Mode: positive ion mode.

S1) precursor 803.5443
81.031 (10, C3H6NaO+), 87.044 (100, C4H7O2+), 99.080 (15, C6H11O+), 117.091 (21, C6H13O2+), 200.125 (21), 203.127 (42, C10H19O4+), 229.143 (24, C12H21O4+), 258.162 (15, C17H22O2+•), 800.554 (11), 801.548 (13)
Interpretation: Tentative composition C48H76NaO8+. This scan alone may not settle the call. Confidence 0.74. RT 543 s.

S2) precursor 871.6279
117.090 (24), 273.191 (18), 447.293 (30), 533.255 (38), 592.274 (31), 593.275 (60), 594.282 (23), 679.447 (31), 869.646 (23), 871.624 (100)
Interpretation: No formula scored well. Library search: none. RT 545 s.

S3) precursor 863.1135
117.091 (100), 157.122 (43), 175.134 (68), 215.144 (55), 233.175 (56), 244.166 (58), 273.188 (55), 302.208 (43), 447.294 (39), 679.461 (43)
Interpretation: Low-mass fragments fit 117.091 C6H13O2+. No formula scored well. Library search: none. RT 546 s.

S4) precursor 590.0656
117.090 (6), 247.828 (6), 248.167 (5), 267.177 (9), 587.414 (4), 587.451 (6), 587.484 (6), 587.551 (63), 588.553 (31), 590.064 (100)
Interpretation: Reads as inorganic or metal-containing ion. Confidence 0.80. RT 546 s.

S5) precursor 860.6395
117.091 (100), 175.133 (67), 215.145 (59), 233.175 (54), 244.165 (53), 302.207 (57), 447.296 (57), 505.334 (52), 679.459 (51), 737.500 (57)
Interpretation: No formula scored well. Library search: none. RT 548 s.

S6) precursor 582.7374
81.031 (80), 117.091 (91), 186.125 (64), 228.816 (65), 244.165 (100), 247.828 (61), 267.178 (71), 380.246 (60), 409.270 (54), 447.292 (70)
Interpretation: Low-mass fragments fit 117.091 C6H13O2+. No formula scored well. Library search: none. RT 549 s.

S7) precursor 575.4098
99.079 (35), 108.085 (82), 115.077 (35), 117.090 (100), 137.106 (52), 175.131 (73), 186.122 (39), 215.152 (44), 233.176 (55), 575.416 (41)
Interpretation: Low-mass fragments fit 137.106 C8H13N2+. No formula scored well. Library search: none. RT 549 s.

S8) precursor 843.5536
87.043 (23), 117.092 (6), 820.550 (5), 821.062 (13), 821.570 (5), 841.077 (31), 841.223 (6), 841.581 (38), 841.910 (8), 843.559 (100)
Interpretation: Low-mass fragments fit 117.092 C6H13O2+, 87.043 C4H7O2+. No formula scored well. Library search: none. RT 549 s.

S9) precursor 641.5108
145.060 (55, C5H9N2O3+), 237.221 (42, C16H29O+), 294.242 (100, C18H32NO2+), 312.252 (22, C18H34NO3+), 325.199 (48), 337.105 (30), 399.286 (34, C21H39N2O5+), 623.505 (37), 624.497 (23), 641.509 (43, precursor)
Interpretation: C36H69N2O7+; most likely C36H68N2O7 as [M+H]+. No structure assigned. Class: Carboxylic acids and derivatives. Confidence 0.91. RT 551 s.
Chance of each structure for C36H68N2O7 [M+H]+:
- 0.14 Topostin D (D640), CCCCCCCCCCCCCC(CC(=O)NCC(=O)NC(CO)C(=O)O)OC(=O)CCCCCCCCCCCC(C)C
- 0.14 CC(C)CCCCCCCCCCCC(=O)OC(CCCCCCCCCCC(C)C)CC(=O)NCC(=O)NC(CO)C(=O)O
- 0.04 NAGlySer 15:0/16:0, CCCCCCCCCCCCCCC(=O)OC(CCCCCCCC)CCCCCCC(=O)NCC(=O)NC(CO)C(=O)O
- 0.68 not listed

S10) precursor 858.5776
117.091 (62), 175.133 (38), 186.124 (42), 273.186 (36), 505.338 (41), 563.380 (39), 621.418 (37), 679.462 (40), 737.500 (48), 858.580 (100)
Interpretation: Low-mass fragments fit 117.091 C6H13O2+. No formula scored well. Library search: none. RT 551 s.

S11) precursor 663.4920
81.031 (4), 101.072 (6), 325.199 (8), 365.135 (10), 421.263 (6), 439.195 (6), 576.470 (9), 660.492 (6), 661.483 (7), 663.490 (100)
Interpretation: Tentative composition C36H68N2NaO7+. This scan alone may not settle the call. RT 551 s.

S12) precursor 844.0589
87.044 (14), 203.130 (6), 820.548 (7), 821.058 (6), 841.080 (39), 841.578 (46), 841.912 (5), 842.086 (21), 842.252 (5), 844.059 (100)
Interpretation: Low-mass fragments fit 87.044 C4H7O2+. No formula scored well. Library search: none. RT 552 s.

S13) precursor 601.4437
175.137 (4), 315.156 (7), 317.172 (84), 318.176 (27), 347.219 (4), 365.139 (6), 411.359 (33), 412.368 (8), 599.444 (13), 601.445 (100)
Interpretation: Tentative composition C37H61O6+. This scan alone may not settle the call. RT 552 s.

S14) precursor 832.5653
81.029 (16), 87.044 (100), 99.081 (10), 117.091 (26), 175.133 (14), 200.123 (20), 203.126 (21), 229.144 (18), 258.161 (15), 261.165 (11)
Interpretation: Low-mass fragments fit 117.091 C6H13O2+, 87.044 C4H7O2+. No formula scored well. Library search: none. RT 553 s.

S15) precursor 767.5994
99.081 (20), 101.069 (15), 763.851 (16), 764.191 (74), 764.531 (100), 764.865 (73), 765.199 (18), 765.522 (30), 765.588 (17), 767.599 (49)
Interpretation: Low-mass fragments fit 99.081 C6H11O+. No formula scored well. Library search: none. RT 554 s.

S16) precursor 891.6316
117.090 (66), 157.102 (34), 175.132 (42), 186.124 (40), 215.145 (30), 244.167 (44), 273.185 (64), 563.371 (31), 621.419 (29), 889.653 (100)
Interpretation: Low-mass fragments fit 157.102 C12H13+. No formula scored well. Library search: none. RT 555 s.

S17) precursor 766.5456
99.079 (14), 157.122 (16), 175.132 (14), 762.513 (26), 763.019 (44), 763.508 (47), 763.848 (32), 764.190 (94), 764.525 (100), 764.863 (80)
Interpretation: No formula scored well. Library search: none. RT 555 s.

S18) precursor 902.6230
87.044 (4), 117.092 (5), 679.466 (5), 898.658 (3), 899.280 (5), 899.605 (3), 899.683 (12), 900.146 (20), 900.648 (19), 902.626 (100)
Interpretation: Low-mass fragments fit 117.092 C6H13O2+, 87.044 C4H7O2+. No formula scored well. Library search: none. RT 555 s.

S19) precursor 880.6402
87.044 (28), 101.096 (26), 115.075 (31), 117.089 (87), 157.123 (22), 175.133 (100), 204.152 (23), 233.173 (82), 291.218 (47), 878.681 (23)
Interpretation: Low-mass fragments fit 87.044 C4H7O2+. No formula scored well. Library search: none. RT 557 s.

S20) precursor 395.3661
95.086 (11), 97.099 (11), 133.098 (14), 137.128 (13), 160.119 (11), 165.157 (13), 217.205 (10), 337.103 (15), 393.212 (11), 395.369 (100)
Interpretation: Tentative composition C29H47+. This scan alone may not settle the call. RT 557 s.

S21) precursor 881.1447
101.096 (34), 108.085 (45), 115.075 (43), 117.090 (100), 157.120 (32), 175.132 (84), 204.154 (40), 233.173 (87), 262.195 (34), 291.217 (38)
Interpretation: Low-mass fragments fit 115.075 C6H11O2+. No formula scored well. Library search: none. RT 559 s.

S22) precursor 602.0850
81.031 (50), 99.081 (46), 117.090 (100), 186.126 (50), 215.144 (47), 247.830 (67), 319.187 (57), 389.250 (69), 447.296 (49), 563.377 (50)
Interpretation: Low-mass fragments fit 99.081 C6H11O+. No formula scored well. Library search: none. RT 559 s.

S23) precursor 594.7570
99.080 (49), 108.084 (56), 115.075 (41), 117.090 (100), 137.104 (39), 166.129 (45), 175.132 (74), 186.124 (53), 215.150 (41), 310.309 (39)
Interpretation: Low-mass fragments fit 115.075 C6H11O2+. No formula scored well. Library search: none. RT 559 s.

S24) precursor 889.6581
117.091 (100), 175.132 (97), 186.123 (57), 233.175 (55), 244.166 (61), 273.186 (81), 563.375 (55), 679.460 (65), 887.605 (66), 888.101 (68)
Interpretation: Low-mass fragments fit 117.091 C6H13O2+. No formula scored well. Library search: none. RT 559 s.

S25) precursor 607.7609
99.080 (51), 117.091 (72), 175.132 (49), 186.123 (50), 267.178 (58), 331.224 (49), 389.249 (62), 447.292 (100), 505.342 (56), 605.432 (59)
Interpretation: Low-mass fragments fit 117.091 C6H13O2+, 99.080 C6H11O+. No formula scored well. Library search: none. RT 561 s.

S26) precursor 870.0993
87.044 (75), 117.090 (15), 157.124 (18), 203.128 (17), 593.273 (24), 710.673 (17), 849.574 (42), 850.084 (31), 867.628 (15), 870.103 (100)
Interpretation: Low-mass fragments fit 87.044 C4H7O2+. No formula scored well. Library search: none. RT 561 s.

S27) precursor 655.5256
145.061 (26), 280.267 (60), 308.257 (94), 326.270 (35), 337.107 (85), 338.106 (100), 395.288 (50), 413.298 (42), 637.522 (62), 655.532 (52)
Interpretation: Low-mass fragments fit 145.061 C5H9N2O3+. No formula scored well. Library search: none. RT 562 s.

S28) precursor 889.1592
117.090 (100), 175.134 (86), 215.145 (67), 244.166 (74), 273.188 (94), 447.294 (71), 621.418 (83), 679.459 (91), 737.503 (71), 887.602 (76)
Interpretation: No formula scored well. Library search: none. RT 563 s.

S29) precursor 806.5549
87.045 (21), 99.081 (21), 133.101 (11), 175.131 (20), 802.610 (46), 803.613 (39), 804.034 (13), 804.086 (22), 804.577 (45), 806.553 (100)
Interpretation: Low-mass fragments fit 133.101 C10H13+, 99.081 C6H11O+, 87.045 C4H7O2+. No formula scored well. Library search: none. RT 565 s.

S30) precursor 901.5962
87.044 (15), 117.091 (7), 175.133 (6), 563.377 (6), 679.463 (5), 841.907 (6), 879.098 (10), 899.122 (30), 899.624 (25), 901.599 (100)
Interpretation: Low-mass fragments fit 117.091 C6H13O2+, 87.044 C4H7O2+. No formula scored well. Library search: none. RT 568 s.

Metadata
Sample origin: Homo sapiens
Instrument: maXis
Sample: material: feces
Project: Danone fermentation study
